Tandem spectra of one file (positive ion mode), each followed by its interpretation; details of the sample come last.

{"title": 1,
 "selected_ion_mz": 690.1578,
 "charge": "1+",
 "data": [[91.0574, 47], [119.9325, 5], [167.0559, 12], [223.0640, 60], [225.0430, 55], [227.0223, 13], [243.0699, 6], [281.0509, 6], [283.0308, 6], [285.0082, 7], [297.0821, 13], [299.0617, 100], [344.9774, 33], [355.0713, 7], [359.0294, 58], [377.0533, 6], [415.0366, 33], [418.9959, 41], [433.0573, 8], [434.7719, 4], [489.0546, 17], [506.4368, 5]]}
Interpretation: Reads as siloxane background ion. Confidence 0.95. Eluted at 12.2 min.

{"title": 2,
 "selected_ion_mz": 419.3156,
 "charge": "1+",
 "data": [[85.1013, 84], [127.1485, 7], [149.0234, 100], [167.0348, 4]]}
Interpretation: Tentatively Diisononyl phthalate, CC(C)CCCCCCOC(=O)c1ccccc1C(=O)OCCCCCCC(C)C or a related isomer (C26H42O4, [M+H]+). Confidence 0.52. Eluted at 12.2 min.
Assigned peaks: 85.1013 C6H13+; 127.1485 C9H19+; 149.0234 C8H5O3+
Ranked candidates for C26H42O4 [M+H]+: Diisononyl phthalate, CC(C)CCCCCCOC(=O)c1ccccc1C(=O)OCCCCCCC(C)C 0.52; Bis(3,5,5-trimethylhexyl) phthalate, CC(CCOC(=O)c1ccccc1C(=O)OCCC(C)CC(C)(C)C)CC(C)(C)C 0.06; Dinonyl phthalate, CCCCCCCCCOC(=O)c1ccccc1C(=O)OCCCCCCCCC 0.05; not listed 0.37

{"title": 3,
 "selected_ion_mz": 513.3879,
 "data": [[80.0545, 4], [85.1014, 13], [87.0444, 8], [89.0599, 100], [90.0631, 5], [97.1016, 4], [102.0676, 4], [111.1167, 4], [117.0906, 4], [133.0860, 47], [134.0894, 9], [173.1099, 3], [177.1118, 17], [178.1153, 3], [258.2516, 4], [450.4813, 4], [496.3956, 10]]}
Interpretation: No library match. No confident formula. By mass alone: 133.0860 C6H13O3+, 89.0599 C4H9O2+, 87.0444 C4H7O2+, 85.1014 C6H13+. Commonly read as 133.0860 (polyethylene glycol unit), 89.0599 (polyethylene glycol unit), though other structures fit. Eluted at 11.7 min.

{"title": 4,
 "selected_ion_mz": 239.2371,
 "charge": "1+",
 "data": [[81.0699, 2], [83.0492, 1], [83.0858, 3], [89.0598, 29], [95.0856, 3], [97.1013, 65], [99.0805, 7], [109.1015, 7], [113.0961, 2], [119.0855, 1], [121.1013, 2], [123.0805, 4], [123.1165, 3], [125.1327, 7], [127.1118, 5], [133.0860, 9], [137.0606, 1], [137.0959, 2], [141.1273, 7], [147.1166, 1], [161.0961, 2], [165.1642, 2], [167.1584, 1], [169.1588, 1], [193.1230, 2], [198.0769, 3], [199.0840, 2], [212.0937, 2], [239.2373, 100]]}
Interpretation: Best ion formula, uncertain: C16H31O+. Confidence 0.88. Eluted at 11.3 min.
Assigned peaks: 83.0858 C6H11+; 95.0856 C7H11+; 97.1013 C7H13+; 99.0805 C6H11O+; 109.1015 C8H13+; 123.1165 C9H15+; 125.1327 C9H17+; 127.1118 C8H15O+; 141.1273 C9H17O+; 239.2373 precursor

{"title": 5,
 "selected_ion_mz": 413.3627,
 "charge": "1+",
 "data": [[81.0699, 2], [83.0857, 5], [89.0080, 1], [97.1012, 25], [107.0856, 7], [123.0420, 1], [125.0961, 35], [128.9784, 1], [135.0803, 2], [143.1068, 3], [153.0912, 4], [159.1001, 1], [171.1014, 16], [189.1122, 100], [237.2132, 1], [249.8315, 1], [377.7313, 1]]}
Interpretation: Tentatively 1-O-heptyl 10-O-octyl decanedioate, CCCCCCCCOC(=O)CCCCCCCCC(=O)OCCCCCCC or a related isomer (C25H48O4, [M+H]+). Confidence 0.52. Eluted at 12.7 min.
Assigned peaks: 83.0857 C6H11+; 97.1012 C7H13+; 107.0856 C8H11+; 125.0961 C8H13O+; 171.1014 C9H15O3+; 189.1122 C9H17O4+

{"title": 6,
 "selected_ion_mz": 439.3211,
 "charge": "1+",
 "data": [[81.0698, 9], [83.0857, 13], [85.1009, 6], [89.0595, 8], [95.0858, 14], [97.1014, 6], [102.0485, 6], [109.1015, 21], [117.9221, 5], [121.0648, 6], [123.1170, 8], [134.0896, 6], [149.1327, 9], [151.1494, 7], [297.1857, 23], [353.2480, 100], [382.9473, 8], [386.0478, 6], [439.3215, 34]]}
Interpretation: Best ion formula, uncertain: C29H43O3+. Confidence 0.65. Eluted at 11.2 min.
Assigned peaks: 81.0698 C6H9+; 83.0857 C6H11+; 85.1009 C6H13+; 95.0858 C7H11+; 97.1014 C7H13+; 109.1015 C8H13+; 121.0648 C8H9O+; 123.1170 C9H15+; 149.1327 C11H17+; 297.1857 C20H25O2+; 353.2480 C24H33O2+; 439.3215 precursor

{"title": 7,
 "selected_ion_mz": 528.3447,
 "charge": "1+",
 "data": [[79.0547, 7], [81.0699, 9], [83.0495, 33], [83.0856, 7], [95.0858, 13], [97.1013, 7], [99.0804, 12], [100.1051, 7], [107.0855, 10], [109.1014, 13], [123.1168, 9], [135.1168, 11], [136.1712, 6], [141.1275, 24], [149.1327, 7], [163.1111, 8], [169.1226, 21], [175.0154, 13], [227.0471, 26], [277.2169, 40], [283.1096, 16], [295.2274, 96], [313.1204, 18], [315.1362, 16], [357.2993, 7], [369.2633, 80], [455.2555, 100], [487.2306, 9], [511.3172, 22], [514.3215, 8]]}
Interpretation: Ion C28H51NO6P+, likely [M+NH4]+ of C28H47O6P; structure open. This scan alone may not settle the call. Confidence 0.86. Eluted at 11.5 min.
Assigned peaks: 79.0547 C6H7+; 81.0699 C6H9+; 83.0495 C5H7O+; 83.0856 C6H11+; 95.0858 C7H11+; 97.1013 C7H13+; 99.0804 C6H11O+; 107.0855 C8H11+; 109.1014 C8H13+; 123.1168 C9H15+; 135.1168 C10H15+; 141.1275 C9H17O+; 149.1327 C11H17+; 163.1111 C11H15O+; 169.1226 C10H17O2+; 175.0154 C6H8O4P+; 227.0471 C10H12O4P+; 277.2169 C18H29O2+; 283.1096 C14H20O4P+; 295.2274 C18H31O3+; 313.1204 C15H22O5P+; 315.1362 C15H24O5P+; 455.2555 C24H40O6P+; 511.3172 C28H48O6P+

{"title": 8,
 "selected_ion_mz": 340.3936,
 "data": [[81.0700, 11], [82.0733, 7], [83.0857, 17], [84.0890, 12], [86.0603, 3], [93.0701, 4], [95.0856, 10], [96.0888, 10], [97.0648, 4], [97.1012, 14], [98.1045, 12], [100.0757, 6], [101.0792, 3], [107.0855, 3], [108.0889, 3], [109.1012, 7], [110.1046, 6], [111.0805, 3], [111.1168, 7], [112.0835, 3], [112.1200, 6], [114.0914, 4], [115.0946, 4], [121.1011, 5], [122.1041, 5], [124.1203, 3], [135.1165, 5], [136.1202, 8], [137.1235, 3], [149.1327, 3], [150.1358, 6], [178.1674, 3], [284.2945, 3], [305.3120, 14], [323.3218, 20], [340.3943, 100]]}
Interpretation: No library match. No confident formula. By mass alone: 135.1165 C10H15+, 121.1011 C9H13+, 114.0914 C6H12NO+, 111.1168 C8H15+, 111.0805 C7H11O+, 109.1012 C8H13+, 107.0855 C8H11+, 100.0757 C5H10NO+, 97.1012 C7H13+, 97.0648 C6H9O+, 95.0856 C7H11+, 93.0701 C7H9+, 86.0603 C4H8NO+, 83.0857 C6H11+, 81.0700 C6H9+. Eluted at 12.5 min.

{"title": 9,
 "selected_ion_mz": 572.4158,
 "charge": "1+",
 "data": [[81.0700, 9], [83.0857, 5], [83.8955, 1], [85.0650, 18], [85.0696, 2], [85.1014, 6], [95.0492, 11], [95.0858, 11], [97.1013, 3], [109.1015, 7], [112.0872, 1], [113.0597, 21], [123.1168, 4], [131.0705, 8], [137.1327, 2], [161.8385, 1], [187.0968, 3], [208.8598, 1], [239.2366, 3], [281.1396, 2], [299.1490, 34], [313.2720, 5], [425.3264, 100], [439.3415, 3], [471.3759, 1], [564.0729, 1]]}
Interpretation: Best ion formula, uncertain: C31H58NO8+. Eluted at 11.6 min.
Assigned peaks: 81.0700 C6H9+; 83.0857 C6H11+; 85.0650 C5H9O+; 85.1014 C6H13+; 95.0492 C6H7O+; 95.0858 C7H11+; 109.1015 C8H13+; 113.0597 C6H9O2+; 123.1168 C9H15+; 131.0705 C6H11O3+; 299.1490 C15H23O6+; 425.3264 C25H45O5+

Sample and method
Source given for the study: environmental samples
MS platform: Q Exactive
Study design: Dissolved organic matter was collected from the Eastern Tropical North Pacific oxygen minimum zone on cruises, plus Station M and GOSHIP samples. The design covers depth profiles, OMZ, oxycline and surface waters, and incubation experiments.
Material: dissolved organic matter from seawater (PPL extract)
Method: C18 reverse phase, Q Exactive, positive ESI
Extract: solid phase extraction (PPL), methanol
Title: Lab ETNP 2017 and 2018
Tags: DOM, marine metabolomes
